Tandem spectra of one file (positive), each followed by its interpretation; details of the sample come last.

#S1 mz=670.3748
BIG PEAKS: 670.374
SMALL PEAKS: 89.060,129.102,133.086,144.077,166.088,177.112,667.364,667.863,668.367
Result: By mass alone: 89.060 C4H9O2+. Often a marker: 89.060 (polyethylene glycol unit); isomers are possible. Eluted at 4.1 min.

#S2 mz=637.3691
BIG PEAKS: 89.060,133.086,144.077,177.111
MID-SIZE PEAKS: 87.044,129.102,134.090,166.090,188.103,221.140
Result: By mass alone: 129.102 C6H13N2O+, 89.060 C4H9O2+, 87.044 C4H7O2+. Often a marker: 89.060 (polyethylene glycol unit); isomers are possible. Eluted at 4.0 min.

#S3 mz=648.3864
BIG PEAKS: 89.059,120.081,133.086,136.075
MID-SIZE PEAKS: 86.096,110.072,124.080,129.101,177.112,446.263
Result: By mass alone: 120.081 C8H10N+, 89.059 C4H9O2+, 86.096 C5H12N+. Often a marker: 120.081 (phenylalanine immonium), 89.059 (polyethylene glycol unit), 86.096 (leucine or isoleucine immonium); isomers are possible. Eluted at 4.1 min.

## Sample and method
Species: Homo sapiens
Mass spectrometer: impact
Run details: material: intestinal biopsy; clinical group: inflammatory bowel disease
Repository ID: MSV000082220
